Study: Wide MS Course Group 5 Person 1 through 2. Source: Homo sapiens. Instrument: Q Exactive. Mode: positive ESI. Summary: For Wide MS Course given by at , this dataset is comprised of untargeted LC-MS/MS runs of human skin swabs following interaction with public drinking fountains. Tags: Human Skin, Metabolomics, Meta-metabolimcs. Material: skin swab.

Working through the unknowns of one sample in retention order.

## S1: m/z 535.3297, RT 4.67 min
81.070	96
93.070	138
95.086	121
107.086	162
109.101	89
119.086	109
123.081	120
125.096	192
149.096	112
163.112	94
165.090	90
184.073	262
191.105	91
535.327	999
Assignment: Small ions: 149.096 C10H13O+, 119.086 C9H11+, 109.101 C8H13+, 107.086 C8H11+, 95.086 C7H11+, 93.070 C7H9+, 81.070 C6H9+.

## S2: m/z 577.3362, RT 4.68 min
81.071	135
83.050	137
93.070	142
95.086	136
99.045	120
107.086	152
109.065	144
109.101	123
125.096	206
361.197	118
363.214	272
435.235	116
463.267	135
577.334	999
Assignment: Small ions: 109.101 C8H13+, 109.065 C7H9O+, 107.086 C8H11+, 99.045 C5H7O2+, 95.086 C7H11+, 93.070 C7H9+, 83.050 C5H7O+.

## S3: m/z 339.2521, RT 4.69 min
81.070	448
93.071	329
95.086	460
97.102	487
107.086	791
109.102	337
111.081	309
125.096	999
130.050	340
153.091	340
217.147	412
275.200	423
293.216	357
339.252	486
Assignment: Best ion formula, uncertain: C18H36NaO4+. Another ion of the same compound would help confirm this.
Fragment ions: 81.070 = C6H9+; 95.086 = C7H11+; 97.102 = C7H13+; 107.086 = C8H11+; 109.102 = C8H13+; 111.081 = C7H11O+; 125.096 = C8H13O+; 153.091 = C9H13O2+; 339.252 = C18H36NaO4+ (precursor)

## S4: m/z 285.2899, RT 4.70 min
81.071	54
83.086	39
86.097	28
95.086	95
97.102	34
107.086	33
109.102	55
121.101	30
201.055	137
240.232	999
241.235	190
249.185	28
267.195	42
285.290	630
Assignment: Likely N-[3-(Dimethylamino)propyl]dodecanamide, CCCCCCCCCCCC(=O)NCCCN(C)C or a close isomer (C17H36N2O, [M+H]+).
Chance of each structure for C17H36N2O [M+H]+: N-[3-(Dimethylamino)propyl]dodecanamide, CCCCCCCCCCCC(=O)NCCCN(C)C: 77%; none of these: 23%
Fragment ions: 81.071 = C6H9+; 95.086 = C7H11+; 109.102 = C8H13+; 240.232 = C15H30NO+; 285.290 = C17H37N2O+ (precursor)

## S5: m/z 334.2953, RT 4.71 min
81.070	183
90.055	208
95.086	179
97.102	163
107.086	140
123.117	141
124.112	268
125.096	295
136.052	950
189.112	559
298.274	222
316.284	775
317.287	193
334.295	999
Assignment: Ion C18H40NO4+, likely [M+H]+ of C18H39NO4; structure open.
Fragment ions: 81.070 = C6H9+; 90.055 = C3H8NO2+; 95.086 = C7H11+; 97.102 = C7H13+; 107.086 = C8H11+; 123.117 = C9H15+; 124.112 = C8H14N+; 125.096 = C8H13O+; 298.274 = C18H36NO2+; 316.284 = C18H38NO3+; 334.295 = C18H40NO4+ (precursor)

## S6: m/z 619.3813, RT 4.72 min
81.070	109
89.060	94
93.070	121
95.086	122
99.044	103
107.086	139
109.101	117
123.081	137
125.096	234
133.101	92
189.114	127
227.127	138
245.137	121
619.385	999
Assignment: Best ion formula, uncertain: C33H56NaO9+. This spectrum alone may not be enough to confirm it.
Fragment ions: 81.070 = C6H9+; 93.070 = C7H9+; 95.086 = C7H11+; 99.044 = C5H7O2+; 107.086 = C8H11+; 109.101 = C8H13+; 123.081 = C8H11O+; 125.096 = C8H13O+; 133.101 = C10H13+; 619.385 = C33H56NaO9+ (precursor)

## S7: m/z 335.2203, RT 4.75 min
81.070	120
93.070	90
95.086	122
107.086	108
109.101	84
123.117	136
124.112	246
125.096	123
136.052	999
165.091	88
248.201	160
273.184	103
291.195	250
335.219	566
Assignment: Small ions: 124.112 C8H14N+, 123.117 C9H15+, 109.101 C8H13+, 107.086 C8H11+, 95.086 C7H11+, 93.070 C7H9+, 81.070 C6H9+.

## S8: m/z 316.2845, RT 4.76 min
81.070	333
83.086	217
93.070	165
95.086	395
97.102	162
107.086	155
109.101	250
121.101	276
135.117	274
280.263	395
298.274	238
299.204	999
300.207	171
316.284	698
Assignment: The ion is C18H38NO3+. This scan alone may not settle the call.
Fragment ions: 81.070 = C6H9+; 83.086 = C6H11+; 93.070 = C7H9+; 95.086 = C7H11+; 97.102 = C7H13+; 107.086 = C8H11+; 109.101 = C8H13+; 121.101 = C9H13+; 135.117 = C10H15+; 280.263 = C18H34NO+; 298.274 = C18H36NO2+; 316.284 = C18H38NO3+ (precursor)

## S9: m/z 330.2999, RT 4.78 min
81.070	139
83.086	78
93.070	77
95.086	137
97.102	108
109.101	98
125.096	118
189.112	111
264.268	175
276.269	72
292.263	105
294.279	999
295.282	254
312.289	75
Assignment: Best ion formula, uncertain: C19H40NO3+.
Fragment ions: 81.070 = C6H9+; 83.086 = C6H11+; 93.070 = C7H9+; 95.086 = C7H11+; 97.102 = C7H13+; 109.101 = C8H13+; 125.096 = C8H13O+; 264.268 = C18H34N+; 276.269 = C19H34N+; 294.279 = C19H36NO+; 312.289 = C19H38NO2+

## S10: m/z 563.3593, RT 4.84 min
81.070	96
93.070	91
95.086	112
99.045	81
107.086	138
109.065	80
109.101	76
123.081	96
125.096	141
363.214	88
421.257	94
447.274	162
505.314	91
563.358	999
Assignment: Small ions: 109.101 C8H13+, 109.065 C7H9O+, 107.086 C8H11+, 99.045 C5H7O2+, 95.086 C7H11+, 93.070 C7H9+, 81.070 C6H9+. Tentative formulas, best first: C32H51O8+ (score 0.38, explains 91%).

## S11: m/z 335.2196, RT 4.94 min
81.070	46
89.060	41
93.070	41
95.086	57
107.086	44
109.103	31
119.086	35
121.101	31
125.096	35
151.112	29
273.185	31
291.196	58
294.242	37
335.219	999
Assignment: Ion C18H32NaO4+, likely [M+Na]+ of C18H32O4; structure open. Another ion of the same compound would help confirm this.
Fragment ions: 81.070 = C6H9+; 93.070 = C7H9+; 95.086 = C7H11+; 107.086 = C8H11+; 119.086 = C9H11+; 121.101 = C9H13+; 125.096 = C8H13O+; 151.112 = C10H15O+; 335.219 = C18H32NaO4+ (precursor)

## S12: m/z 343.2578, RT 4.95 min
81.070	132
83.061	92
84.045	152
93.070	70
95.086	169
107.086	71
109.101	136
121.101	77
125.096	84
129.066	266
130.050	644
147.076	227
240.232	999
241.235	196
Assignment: Ion C18H35N2O4+, likely [M+H]+ of C18H34N2O4; structure open.
Fragment ions: 81.070 = C6H9+; 83.061 = C4H7N2+; 84.045 = C4H6NO+; 93.070 = C7H9+; 95.086 = C7H11+; 107.086 = C8H11+; 109.101 = C8H13+; 121.101 = C9H13+; 125.096 = C8H13O+; 129.066 = C5H9N2O2+; 130.050 = C5H8NO3+; 147.076 = C5H11N2O3+; 240.232 = C15H30NO+

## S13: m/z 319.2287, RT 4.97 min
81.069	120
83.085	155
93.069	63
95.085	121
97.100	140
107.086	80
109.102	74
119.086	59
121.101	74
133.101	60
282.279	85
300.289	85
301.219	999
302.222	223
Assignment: Mass differences fit H2O to 301.219. Tentative formulas, best first: C17H35O3S+ (score 0.79, explains 80%). Top candidate: [M+H]+ of C17H34O3S. If C17H35O3S+: peaks explained: 301.219 C17H33O2S+, 133.101 C10H13+, 121.101 C9H13+, 119.086 C9H11+, 109.102 C8H13+, 107.086 C8H11+, 97.100 C7H13+, 95.085 C7H11+, 93.069 C7H9+, 83.085 C6H11+, 81.069 C6H9+.

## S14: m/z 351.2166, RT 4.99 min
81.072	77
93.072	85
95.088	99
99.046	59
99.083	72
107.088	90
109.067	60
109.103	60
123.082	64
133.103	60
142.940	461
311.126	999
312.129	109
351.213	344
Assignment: Best ion formula, uncertain: C20H31O5+. This scan alone may not settle the call. Much of the strong signal is not assigned to this ion.

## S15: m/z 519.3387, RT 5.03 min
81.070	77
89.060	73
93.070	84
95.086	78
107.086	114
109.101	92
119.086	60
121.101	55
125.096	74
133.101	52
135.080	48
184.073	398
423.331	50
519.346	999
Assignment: Small ions: 133.101 C10H13+, 121.101 C9H13+, 119.086 C9H11+, 109.101 C8H13+, 107.086 C8H11+, 95.086 C7H11+, 93.070 C7H9+, 89.060 C4H9O2+, 81.070 C6H9+.
